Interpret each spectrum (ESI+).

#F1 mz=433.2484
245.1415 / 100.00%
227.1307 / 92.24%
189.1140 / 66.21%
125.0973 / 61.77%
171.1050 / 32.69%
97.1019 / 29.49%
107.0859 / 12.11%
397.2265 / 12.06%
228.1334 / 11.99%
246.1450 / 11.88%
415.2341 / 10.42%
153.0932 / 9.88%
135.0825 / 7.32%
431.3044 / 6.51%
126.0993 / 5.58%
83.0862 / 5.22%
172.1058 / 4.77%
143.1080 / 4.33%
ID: Likely magnesium adduct ion: MgC18H39N3O5S+. tR 290 s.

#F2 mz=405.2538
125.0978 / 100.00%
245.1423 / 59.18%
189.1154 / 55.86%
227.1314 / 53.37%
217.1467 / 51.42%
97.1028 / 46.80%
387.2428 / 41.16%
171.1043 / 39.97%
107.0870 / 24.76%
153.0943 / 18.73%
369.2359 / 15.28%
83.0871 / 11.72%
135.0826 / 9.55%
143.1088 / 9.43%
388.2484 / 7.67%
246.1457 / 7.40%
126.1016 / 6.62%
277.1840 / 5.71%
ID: Tentative composition C20H37O8+. tR 282 s.
Annotated peaks: 83.0871 C6H11+ | 97.1028 C7H13+ | 107.0870 C8H11+ | 125.0978 C8H13O+ | 135.0826 C9H11O+ | 143.1088 C8H15O2+ | 171.1043 C9H15O3+ | 217.1467 C11H21O4+ | 227.1314 C12H19O4+ | 245.1423 C12H21O5+ | 277.1840 C17H25O3+ | 387.2428 C20H35O7+

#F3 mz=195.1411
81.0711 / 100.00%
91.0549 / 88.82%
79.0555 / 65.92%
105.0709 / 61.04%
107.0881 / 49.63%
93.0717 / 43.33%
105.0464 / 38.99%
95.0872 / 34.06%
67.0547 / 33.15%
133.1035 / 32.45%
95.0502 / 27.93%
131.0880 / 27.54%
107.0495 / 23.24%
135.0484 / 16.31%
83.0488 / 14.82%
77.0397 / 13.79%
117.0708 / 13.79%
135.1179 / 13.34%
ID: Ion formula C12H19O2+; adduct and structure open. This scan alone may not settle the call. tR 281 s.
Annotated peaks: 67.0547 C5H7+ | 77.0397 C6H5+ | 79.0555 C6H7+ | 81.0711 C6H9+ | 83.0488 C5H7O+ | 91.0549 C7H7+ | 93.0717 C7H9+ | 95.0502 C6H7O+ | 95.0872 C7H11+ | 105.0709 C8H9+ | 107.0495 C7H7O+ | 117.0708 C9H9+ | 131.0880 C10H11+ | 133.1035 C10H13+ | 135.1179 C10H15+

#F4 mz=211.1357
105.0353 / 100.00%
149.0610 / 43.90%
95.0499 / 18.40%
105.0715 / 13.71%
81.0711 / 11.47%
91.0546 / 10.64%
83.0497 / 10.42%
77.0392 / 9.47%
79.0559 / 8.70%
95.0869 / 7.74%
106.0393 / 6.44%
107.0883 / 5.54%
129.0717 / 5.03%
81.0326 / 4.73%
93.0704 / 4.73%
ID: C12H19O3+; most likely C12H18O3 as [M+H]+. No structure assigned. This scan alone may not settle the call. tR 299 s.
Annotated peaks: 77.0392 C6H5+ | 79.0559 C6H7+ | 81.0326 C5H5O+ | 81.0711 C6H9+ | 83.0497 C5H7O+ | 91.0546 C7H7+ | 93.0704 C7H9+ | 95.0499 C6H7O+ | 95.0869 C7H11+ | 105.0353 C7H5O+ | 105.0715 C8H9+ | 129.0717 C10H9+ | 149.0610 C9H9O2+

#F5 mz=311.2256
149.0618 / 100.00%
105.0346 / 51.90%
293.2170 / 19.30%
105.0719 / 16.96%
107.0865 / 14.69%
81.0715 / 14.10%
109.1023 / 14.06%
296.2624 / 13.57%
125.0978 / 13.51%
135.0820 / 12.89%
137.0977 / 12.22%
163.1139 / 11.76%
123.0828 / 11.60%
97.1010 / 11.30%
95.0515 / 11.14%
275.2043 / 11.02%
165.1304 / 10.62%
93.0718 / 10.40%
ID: C18H31O4+; most likely C18H30O4 as [M+H]+. No structure assigned. tR 296 s.
Annotated peaks: 81.0715 C6H9+ | 93.0718 C7H9+ | 97.1010 C7H13+ | 105.0346 C7H5O+ | 105.0719 C8H9+ | 107.0865 C8H11+ | 109.1023 C8H13+ | 123.0828 C8H11O+ | 125.0978 C8H13O+ | 135.0820 C9H11O+ | 137.0977 C9H13O+ | 149.0618 C9H9O2+ | 163.1139 C11H15O+ | 275.2043 C18H27O2+

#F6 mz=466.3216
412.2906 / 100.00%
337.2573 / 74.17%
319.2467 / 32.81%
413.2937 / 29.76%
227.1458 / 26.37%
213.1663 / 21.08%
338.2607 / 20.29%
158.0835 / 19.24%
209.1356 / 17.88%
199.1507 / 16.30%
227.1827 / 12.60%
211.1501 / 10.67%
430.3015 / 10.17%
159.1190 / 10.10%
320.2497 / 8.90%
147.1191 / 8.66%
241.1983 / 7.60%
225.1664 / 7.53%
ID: Tentatively glycocholic acid, CC(CCC(=O)NCC(=O)O)C1CCC2C3C(O)CC4CC(O)CCC4(C)C3CC(O)C12C (C26H43NO6, [M+H]+). Class: Steroids and steroid derivatives. tR 286 s.
Possible structures for C26H43NO6 [M+H]+ (probability): 0.70 glycocholic acid, CC(CCC(=O)NCC(=O)O)C1CCC2C3C(O)CC4CC(O)CCC4(C)C3CC(O)C12C | 0.06 CC(CCC(=O)NCC(=O)O)C1CCC2C3(O)CCC4CC(O)CCC4(C)C3CC(O)C12C | 0.24 not listed
Annotated peaks: 147.1191 C11H15+ | 158.0835 C7H12NO3+ | 159.1190 C12H15+ | 199.1507 C15H19+ | 209.1356 C16H17+ | 211.1501 C16H19+ | 213.1663 C16H21+ | 225.1664 C17H21+ | 227.1458 C16H19O+ | 227.1827 C17H23+ | 241.1983 C18H25+ | 412.2906 C26H38NO3+ | 430.3015 C26H40NO4+

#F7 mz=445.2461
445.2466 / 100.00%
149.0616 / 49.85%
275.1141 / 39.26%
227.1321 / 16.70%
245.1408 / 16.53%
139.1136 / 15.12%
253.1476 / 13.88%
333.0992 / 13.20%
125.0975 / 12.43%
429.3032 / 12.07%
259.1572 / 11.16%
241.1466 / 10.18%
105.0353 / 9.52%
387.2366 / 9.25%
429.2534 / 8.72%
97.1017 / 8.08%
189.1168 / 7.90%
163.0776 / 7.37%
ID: Tentative composition C20H38NaO9+. Another ion of the same compound would help confirm this. tR 304 s.
Annotated peaks: 97.1017 C7H13+ | 105.0353 C7H5O+ | 125.0975 C8H13O+ | 139.1136 C9H15O+ | 149.0616 C9H9O2+ | 163.0776 C10H11O2+ | 241.1466 C13H21O4+ | 245.1408 C12H21O5+ | 259.1572 C13H23O5+ | 445.2466 precursor

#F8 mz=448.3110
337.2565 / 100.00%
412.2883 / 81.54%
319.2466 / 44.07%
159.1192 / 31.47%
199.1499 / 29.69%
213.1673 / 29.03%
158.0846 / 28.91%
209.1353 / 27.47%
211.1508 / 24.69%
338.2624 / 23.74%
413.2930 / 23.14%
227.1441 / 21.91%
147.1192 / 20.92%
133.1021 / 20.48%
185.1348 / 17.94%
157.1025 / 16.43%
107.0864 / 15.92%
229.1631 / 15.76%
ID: Tentatively glycocholic acid, CC(CCC(=O)NCC(=O)O)C1CCC2C3C(O)CC4CC(O)CCC4(C)C3CC(O)C12C (C26H43NO6, [M+H-H2O]+). Class: Steroids and steroid derivatives. tR 286 s.
Possible structures for C26H43NO6 [M+H-H2O]+ (probability): 0.54 glycocholic acid, CC(CCC(=O)NCC(=O)O)C1CCC2C3C(O)CC4CC(O)CCC4(C)C3CC(O)C12C | 0.03 CC(CCC(=O)NCC(=O)O)C1CCC2C3(O)CCC4CC(O)CCC4(C)C3CC(O)C12C | 0.43 not listed
Annotated peaks: 107.0864 C8H11+ | 133.1021 C10H13+ | 147.1192 C11H15+ | 157.1025 C12H13+ | 159.1192 C12H15+ | 185.1348 C14H17+ | 199.1499 C15H19+ | 209.1353 C16H17+ | 211.1508 C16H19+ | 227.1441 C16H19O+ | 337.2565 C24H33O+ | 412.2883 C26H38NO3+

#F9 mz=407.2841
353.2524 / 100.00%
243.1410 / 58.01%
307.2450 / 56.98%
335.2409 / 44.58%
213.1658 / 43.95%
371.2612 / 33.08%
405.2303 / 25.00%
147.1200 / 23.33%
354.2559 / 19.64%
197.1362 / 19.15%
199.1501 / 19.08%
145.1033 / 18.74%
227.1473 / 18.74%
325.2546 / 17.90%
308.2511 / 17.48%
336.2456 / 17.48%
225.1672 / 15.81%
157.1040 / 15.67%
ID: Tentatively 3-alpha-7-beta-12-keto, CC(CCC(=O)O)C1CCC2C3C(O)CC4CC(O)CCC4(C)C3CC(=O)C12C (C24H38O5, [M+H]+). Class: Steroids and steroid derivatives. This scan alone may not settle the call. tR 296 s.
Possible structures for C24H38O5 [M+H]+ (probability): 0.62 3-alpha-7-beta-12-keto, CC(CCC(=O)O)C1CCC2C3C(O)CC4CC(O)CCC4(C)C3CC(=O)C12C | 0.05 CC(CCC(=O)O)C1CC(=O)C2C3CCC4CC(O)CCC4(C)C3CC(O)C12C | 0.33 not listed
Annotated peaks: 145.1033 C11H13+ | 199.1501 C15H19+ | 213.1658 C16H21+ | 307.2450 C23H31+ | 325.2546 C23H33O+ | 335.2409 C24H31O+ | 353.2524 C24H33O2+ | 371.2612 C24H35O3+

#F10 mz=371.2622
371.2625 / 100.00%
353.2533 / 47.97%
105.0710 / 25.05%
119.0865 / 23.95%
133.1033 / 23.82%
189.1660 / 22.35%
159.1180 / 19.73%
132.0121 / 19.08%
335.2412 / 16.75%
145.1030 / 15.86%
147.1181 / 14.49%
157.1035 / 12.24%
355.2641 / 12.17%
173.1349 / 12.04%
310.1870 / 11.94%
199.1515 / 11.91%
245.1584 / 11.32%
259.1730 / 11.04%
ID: Tentative composition C24H35O3+. tR 311 s.
Annotated peaks: 105.0710 C8H9+ | 119.0865 C9H11+ | 133.1033 C10H13+ | 145.1030 C11H13+ | 147.1181 C11H15+ | 157.1035 C12H13+ | 159.1180 C12H15+ | 173.1349 C13H17+ | 189.1660 C14H21+ | 259.1730 C17H23O2+ | 335.2412 C24H31O+ | 371.2625 precursor

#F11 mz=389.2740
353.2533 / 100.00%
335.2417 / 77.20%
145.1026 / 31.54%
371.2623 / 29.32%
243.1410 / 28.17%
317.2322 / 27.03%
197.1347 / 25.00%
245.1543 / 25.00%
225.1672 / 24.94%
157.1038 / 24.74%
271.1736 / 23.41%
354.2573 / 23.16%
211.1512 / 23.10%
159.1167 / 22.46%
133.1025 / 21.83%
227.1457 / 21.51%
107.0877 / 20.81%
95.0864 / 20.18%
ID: Ion formula C24H37O4+; adduct and structure open. Class: Steroids and steroid derivatives. tR 294 s.
Annotated peaks: 95.0864 C7H11+ | 107.0877 C8H11+ | 133.1025 C10H13+ | 145.1026 C11H13+ | 157.1038 C12H13+ | 159.1167 C12H15+ | 197.1347 C15H17+ | 211.1512 C16H19+ | 225.1672 C17H21+ | 227.1457 C16H19O+ | 243.1410 C16H19O2+ | 245.1543 C16H21O2+ | 271.1736 C18H23O2+ | 335.2417 C24H31O+ | 371.2623 C24H35O3+

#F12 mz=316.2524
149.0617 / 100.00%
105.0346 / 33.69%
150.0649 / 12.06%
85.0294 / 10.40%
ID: Tentative composition C17H34NO4+. tR 301 s.
Annotated peaks: 85.0294 C4H5O2+ | 105.0346 C7H5O+ | 149.0617 C9H9O2+

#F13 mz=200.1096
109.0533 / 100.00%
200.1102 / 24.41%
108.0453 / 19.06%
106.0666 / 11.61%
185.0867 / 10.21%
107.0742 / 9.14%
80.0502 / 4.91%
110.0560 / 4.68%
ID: [M+H]+ of C13H13NO; a weak lead is 3-(4-methylanilino)phenol, Cc1ccc(Nc2cccc(O)c2)cc1 or something close to it. Class: Benzene and substituted derivatives. tR 306 s.
Annotated peaks: 80.0502 C5H6N+ | 106.0666 C7H8N+ | 108.0453 C6H6NO+ | 200.1102 precursor

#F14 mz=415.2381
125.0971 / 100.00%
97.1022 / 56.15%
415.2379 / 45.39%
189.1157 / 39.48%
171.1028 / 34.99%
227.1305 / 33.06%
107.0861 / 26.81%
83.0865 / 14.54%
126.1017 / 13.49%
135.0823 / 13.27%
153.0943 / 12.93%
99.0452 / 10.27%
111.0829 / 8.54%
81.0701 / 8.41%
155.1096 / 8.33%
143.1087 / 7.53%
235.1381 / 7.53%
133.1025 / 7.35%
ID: Tentative composition C21H35O8+. tR 289 s.
Annotated peaks: 81.0701 C6H9+ | 83.0865 C6H11+ | 97.1022 C7H13+ | 99.0452 C5H7O2+ | 107.0861 C8H11+ | 125.0971 C8H13O+ | 133.1025 C10H13+ | 135.0823 C9H11O+ | 143.1087 C8H15O2+ | 171.1028 C9H15O3+ | 227.1305 C12H19O4+ | 415.2379 precursor

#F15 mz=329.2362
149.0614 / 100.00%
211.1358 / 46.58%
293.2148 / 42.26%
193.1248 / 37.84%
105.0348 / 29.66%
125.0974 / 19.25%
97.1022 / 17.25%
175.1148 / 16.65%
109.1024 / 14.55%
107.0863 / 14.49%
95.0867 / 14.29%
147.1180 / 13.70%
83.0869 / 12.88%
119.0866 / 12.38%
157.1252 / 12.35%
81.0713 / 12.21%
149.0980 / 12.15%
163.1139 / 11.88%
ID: A weak lead: FA 18:2;O3, C18H32O5, [M+H]+. tR 299 s.
Annotated peaks: 81.0713 C6H9+ | 83.0869 C6H11+ | 95.0867 C7H11+ | 97.1022 C7H13+ | 105.0348 C7H5O+ | 107.0863 C8H11+ | 109.1024 C8H13+ | 119.0866 C9H11+ | 125.0974 C8H13O+ | 147.1180 C11H15+ | 149.0614 C9H9O2+ | 149.0980 C10H13O+ | 163.1139 C11H15O+ | 211.1358 C12H19O3+ | 293.2148 C18H29O3+

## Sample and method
Sample origin: Homo sapiens
Mass spectrometer: maXis
Preparation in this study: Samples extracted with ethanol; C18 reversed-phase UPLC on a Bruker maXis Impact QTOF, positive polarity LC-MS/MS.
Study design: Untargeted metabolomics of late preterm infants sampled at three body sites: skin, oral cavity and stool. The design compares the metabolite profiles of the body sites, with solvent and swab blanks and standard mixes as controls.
Method: C18 RP-UPLC maXis Impact positive mode
Material: feces
Clinical group: healthy late preterm infant
MassIVE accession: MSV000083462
